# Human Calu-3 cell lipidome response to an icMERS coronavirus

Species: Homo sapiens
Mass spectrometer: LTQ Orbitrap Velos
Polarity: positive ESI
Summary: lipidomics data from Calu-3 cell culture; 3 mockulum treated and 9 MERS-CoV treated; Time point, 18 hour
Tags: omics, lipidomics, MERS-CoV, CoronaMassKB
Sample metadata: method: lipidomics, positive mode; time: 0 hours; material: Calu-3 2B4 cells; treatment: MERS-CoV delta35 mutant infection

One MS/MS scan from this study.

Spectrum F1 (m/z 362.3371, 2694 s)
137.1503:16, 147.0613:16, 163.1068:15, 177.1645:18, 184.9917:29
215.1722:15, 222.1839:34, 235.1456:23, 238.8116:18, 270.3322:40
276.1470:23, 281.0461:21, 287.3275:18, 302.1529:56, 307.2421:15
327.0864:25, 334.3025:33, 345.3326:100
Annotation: Tentative composition C22H45NNaO+. This ion alone may not settle the call.
